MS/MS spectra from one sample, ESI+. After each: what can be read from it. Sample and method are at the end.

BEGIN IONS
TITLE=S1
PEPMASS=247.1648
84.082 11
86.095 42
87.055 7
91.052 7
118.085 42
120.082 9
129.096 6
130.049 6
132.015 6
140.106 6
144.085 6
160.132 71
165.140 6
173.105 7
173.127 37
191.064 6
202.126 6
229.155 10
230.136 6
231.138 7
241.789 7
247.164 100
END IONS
C11H23N2O4+; most likely C11H22N2O4 as [M+H]+. No structure assigned. Likely class: Carboxylic acids and derivatives. Elutes at 2.5 min.
Peak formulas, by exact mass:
- 247.164 C11H23N2O4+ (precursor)
- 229.155 C11H21N2O3+ loss of H2O
- 160.132 C8H18NO2+ loss of C3H5NO2
- 140.106 C8H14NO+ loss of C3H9NO3
- 130.049 C5H8NO3+ loss of C6H15NO
- 118.085 C5H12NO2+ loss of C6H11NO2
- 87.055 C3H7N2O+ loss of C8H16O3

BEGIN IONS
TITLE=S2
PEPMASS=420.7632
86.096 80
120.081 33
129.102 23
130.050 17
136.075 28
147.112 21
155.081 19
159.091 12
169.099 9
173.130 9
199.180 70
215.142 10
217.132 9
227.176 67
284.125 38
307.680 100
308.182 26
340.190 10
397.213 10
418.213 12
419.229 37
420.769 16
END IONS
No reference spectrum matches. No formula scored well. By mass alone: 155.081 C7H11N2O2+, 130.050 C5H8NO3+, 120.081 C8H10N+, 86.096 C5H12N+. Elutes at 2.5 min.

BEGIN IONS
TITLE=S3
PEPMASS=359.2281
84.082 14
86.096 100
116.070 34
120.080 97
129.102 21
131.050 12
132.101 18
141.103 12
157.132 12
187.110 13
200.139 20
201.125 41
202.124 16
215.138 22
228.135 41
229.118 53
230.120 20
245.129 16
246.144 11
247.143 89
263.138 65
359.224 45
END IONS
Best ion formula, uncertain: C16H31N4O5+. Elutes at 2.6 min.
Peak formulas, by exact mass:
- 246.144 C10H20N3O4+ loss of C6H11NO
- 245.129 C14H17N2O2+ loss of C2H14N2O3
- 229.118 C10H17N2O4+ loss of C6H14N2O
- 215.138 C10H19N2O3+ loss of C6H12N2O2
- 200.139 C9H18N3O2+ loss of C7H13NO3
- 187.110 C11H13N3+•
- 141.103 C7H13N2O+
- 132.101 C6H14NO2+
- 129.102 C6H13N2O+
- 120.080 C8H10N+
- 116.070 C5H10NO2+
- 86.096 C5H12N+
- 84.082 C5H10N+

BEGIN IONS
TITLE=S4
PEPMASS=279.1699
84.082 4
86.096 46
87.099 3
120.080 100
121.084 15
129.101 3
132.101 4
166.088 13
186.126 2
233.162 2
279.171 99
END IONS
C15H23N2O3+; most likely C15H22N2O3 as [M+H]+. No structure assigned. A better scan would help confirm this. Elutes at 2.6 min.
Peak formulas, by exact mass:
- 279.171 C15H23N2O3+ (precursor)
- 120.080 C8H10N+ loss of C7H13NO3
- 86.096 C5H12N+ loss of C10H11NO3
Possible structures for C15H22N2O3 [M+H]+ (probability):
- 0.13 H-Leu-Phe-OH, CC(C)CC(N)C(=O)NC(Cc1ccccc1)C(=O)O
- 0.06 H-Ile-Phe, CCC(C)C(N)C(=O)NC(Cc1ccccc1)C(=O)O
- 0.81 other

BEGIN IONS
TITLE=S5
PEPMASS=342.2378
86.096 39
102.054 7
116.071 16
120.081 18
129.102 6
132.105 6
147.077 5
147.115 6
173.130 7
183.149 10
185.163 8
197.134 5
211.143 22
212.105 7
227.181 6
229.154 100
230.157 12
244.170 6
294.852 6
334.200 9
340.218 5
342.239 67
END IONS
Likely diprotin A, CCC(C)C(N)C(=O)N1CCCC1C(=O)NC(C(=O)O)C(C)CC or a close isomer (C17H31N3O4, [M+H]+). Likely class: Carboxylic acids and derivatives. Elutes at 2.6 min.
Peak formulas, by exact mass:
- 342.239 C17H32N3O4+ (precursor)
- 244.170 C16H22NO+ loss of CH10N2O3
- 229.154 C11H21N2O3+ loss of C6H11NO
- 211.143 C11H19N2O2+ loss of C6H13NO2
- 183.149 C10H19N2O+ loss of C7H13NO3
- 147.077 C5H11N2O3+ loss of C12H21NO
- 129.102 C6H13N2O+
- 120.081 C8H10N+
- 116.071 C5H10NO2+
- 86.096 C5H12N+
Possible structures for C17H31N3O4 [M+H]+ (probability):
- 0.31 diprotin A, CCC(C)C(N)C(=O)N1CCCC1C(=O)NC(C(=O)O)C(C)CC
- 0.06 Leu-Pro-Ile, CCC(C)C(NC(=O)C1CCCN1C(=O)C(N)CC(C)C)C(=O)O
- 0.04 Ile-Pro-Leu, CCC(C)C(N)C(=O)N1CCCC1C(=O)NC(CC(C)C)C(=O)O
- 0.03 Leu-Pro-Leu, CC(C)CC(N)C(=O)N1CCCC1C(=O)NC(CC(C)C)C(=O)O
- 0.56 other

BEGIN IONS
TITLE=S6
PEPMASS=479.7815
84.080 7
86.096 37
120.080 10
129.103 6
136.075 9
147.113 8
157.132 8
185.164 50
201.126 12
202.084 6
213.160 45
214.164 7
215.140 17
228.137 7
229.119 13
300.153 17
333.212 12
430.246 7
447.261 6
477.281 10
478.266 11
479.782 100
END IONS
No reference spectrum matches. No formula scored well. By mass alone: 147.113 C6H15N2O2+, 136.075 C8H10NO+, 120.080 C8H10N+, 86.096 C5H12N+, 84.080 C5H10N+. Elutes at 2.6 min.

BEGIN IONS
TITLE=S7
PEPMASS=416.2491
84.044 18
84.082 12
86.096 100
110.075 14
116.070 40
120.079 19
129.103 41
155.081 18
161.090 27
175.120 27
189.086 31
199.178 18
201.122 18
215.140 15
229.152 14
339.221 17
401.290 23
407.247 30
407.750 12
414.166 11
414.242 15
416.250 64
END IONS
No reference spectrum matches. No formula scored well. By mass alone: 129.103 C6H13N2O+, 116.070 C5H10NO2+, 86.096 C5H12N+, 84.044 C4H6NO+. Elutes at 2.7 min.

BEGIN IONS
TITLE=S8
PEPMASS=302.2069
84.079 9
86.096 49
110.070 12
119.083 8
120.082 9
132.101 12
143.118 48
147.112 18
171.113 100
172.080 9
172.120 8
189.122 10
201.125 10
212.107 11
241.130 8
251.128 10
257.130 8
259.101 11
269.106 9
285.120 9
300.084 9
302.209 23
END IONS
Best ion formula, uncertain: C14H28N3O4+. Elutes at 2.7 min.
Peak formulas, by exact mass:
- 302.209 C14H28N3O4+ (precursor)
- 171.113 C8H15N2O2+ loss of C6H13NO2
- 147.112 C6H15N2O2+ loss of C8H13NO2
- 143.118 C7H15N2O+ loss of C7H13NO3
- 132.101 C6H14NO2+ loss of C8H14N2O2
- 120.082 C8H10N+ loss of C6H18N2O4
- 86.096 C5H12N+
Possible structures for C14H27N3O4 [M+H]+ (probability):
- 0.14 Gly-Leu-Ile, CCC(C)C(NC(=O)C(CC(C)C)NC(=O)CN)C(=O)O
- 0.07 Gly-Ile-Leu, CCC(C)C(NC(=O)CN)C(=O)NC(CC(C)C)C(=O)O
- 0.06 Gly-Ile-Ile, CCC(C)C(NC(=O)C(NC(=O)CN)C(C)CC)C(=O)O
- 0.05 CC(C)CC(N)C(=O)NCC(=O)NC(CC(C)C)C(=O)O
- 0.03 Gly-Leu-Leu, CC(C)CC(NC(=O)C(CC(C)C)NC(=O)CN)C(=O)O
- 0.65 other

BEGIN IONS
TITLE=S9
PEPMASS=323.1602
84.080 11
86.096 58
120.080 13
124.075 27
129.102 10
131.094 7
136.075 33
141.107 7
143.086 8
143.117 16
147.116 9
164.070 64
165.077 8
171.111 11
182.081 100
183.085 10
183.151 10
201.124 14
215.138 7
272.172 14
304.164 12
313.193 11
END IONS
Best ion formula, uncertain: C16H23N2O5+. Elutes at 2.7 min.
Peak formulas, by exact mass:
- 201.124 C9H17N2O3+ loss of C7H6O2
- 182.081 C9H12NO3+ loss of C7H11NO2
- 164.070 C9H10NO2+ loss of C7H13NO3
- 147.116 C11H15+ loss of C5H8N2O5
- 143.117 C7H15N2O+ loss of C9H8O4
- 143.086 C11H11+ loss of C5H12N2O5
- 136.075 C8H10NO+ loss of C8H13NO4
- 129.102 C6H13N2O+ loss of C10H10O4
- 124.075 C7H10NO+ loss of C9H13NO4
- 120.080 C8H10N+
- 86.096 C5H12N+
- 84.080 C5H10N+

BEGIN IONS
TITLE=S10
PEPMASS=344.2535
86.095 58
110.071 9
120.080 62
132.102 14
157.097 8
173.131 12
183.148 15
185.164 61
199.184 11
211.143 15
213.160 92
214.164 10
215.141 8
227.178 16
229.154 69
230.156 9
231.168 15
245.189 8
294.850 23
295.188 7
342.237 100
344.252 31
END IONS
C17H34N3O4+; most likely C17H33N3O4 as [M+H]+. No structure assigned. Elutes at 2.8 min.
Peak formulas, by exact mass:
- 344.252 C17H34N3O4+ (precursor)
- 229.154 C11H21N2O3+ loss of C6H13NO
- 213.160 C11H21N2O2+ loss of C6H13NO2
- 211.143 C11H19N2O2+ loss of C6H15NO2
- 185.164 C10H21N2O+ loss of C7H13NO3
- 183.148 C10H19N2O+ loss of C7H15NO3
- 157.097 C7H13N2O2+ loss of C10H21NO2
- 132.102 C6H14NO2+
- 120.080 C8H10N+
- 110.071 C5H8N3+
- 86.095 C5H12N+

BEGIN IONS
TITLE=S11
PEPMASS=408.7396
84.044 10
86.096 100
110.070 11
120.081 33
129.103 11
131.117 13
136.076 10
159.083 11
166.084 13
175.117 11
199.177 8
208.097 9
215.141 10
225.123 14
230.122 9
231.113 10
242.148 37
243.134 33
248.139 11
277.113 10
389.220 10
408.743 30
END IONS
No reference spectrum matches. No formula scored well. By mass alone: 136.076 C8H10NO+, 120.081 C8H10N+, 86.096 C5H12N+, 84.044 C4H6NO+. Elutes at 2.8 min.

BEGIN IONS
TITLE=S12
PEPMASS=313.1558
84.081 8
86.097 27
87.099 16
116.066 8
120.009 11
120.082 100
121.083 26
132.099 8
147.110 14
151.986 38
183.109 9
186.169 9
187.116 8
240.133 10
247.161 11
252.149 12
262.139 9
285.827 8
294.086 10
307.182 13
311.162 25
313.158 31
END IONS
Best ion formula, uncertain: C18H21N2O3+. A better scan would help confirm this. Much of the strong signal is not assigned to this ion. Elutes at 2.8 min.

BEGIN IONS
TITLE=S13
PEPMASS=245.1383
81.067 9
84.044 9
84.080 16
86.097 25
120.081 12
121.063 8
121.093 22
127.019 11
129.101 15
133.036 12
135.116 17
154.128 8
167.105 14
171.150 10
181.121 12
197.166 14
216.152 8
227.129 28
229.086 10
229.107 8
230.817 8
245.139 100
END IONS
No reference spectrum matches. No formula scored well. Neutral losses: H2O to 227.129, CH2O2 + H2O to 181.121. By mass alone: 171.150 C9H19N2O+, 135.116 C10H15+, 120.081 C8H10N+, 86.097 C5H12N+, 84.080 C5H10N+, 84.044 C4H6NO+. Elutes at 2.8 min.

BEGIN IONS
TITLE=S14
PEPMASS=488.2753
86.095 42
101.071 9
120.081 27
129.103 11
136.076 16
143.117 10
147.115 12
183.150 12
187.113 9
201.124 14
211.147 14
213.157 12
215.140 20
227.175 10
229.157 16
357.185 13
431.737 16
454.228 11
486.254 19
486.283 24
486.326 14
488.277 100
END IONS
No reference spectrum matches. No formula scored well. By mass alone: 136.076 C8H10NO+, 120.081 C8H10N+, 101.071 C4H9N2O+. Elutes at 2.8 min.

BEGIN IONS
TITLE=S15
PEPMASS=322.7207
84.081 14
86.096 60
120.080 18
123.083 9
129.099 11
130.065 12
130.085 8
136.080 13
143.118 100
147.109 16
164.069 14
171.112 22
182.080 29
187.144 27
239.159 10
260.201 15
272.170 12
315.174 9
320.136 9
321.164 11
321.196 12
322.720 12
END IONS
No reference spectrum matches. No formula scored well. By mass alone: 120.080 C8H10N+, 86.096 C5H12N+, 84.081 C5H10N+. Elutes at 2.8 min.

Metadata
Organism: Mus musculus
Instrument: maXis
Preparation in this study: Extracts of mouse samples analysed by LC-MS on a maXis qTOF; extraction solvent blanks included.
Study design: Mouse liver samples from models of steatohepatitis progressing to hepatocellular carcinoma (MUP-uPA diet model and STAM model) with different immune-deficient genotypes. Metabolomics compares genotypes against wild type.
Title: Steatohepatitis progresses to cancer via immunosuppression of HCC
Keywords: HCC, NAFLD, NASH
MassIVE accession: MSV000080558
